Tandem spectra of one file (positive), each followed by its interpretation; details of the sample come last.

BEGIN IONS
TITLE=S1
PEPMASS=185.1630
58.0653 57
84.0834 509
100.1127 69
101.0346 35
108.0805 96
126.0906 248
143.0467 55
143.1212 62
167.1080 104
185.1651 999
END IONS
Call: Ion formula probably C10H21N2O+. RT = 11.0 min

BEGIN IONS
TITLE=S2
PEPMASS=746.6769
102.1291 33
135.1253 32
184.0745 70
259.2420 34
369.3516 999 C27H45+
605.5317 35
645.6218 30
729.7356 58
729.7868 32
746.6765 742 C51H88NO2+ (precursor)
END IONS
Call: Likely the lipid CE 24:4 (C51H84O2, [M+NH4]+). RT = 11.1 min

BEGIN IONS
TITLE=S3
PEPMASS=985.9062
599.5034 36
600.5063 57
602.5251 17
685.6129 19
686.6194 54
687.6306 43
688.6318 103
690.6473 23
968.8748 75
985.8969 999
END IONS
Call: Ion formula C63H118NO6+; adduct and structure open. What was isolated is the M+1 isotope of that ion. RT = 11.1 min

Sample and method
Sample origin: Homo sapiens
Treatment: rest
Clinical group: scleroderma, low risk of PAH
Method: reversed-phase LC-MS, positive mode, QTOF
Material: plasma
Dataset: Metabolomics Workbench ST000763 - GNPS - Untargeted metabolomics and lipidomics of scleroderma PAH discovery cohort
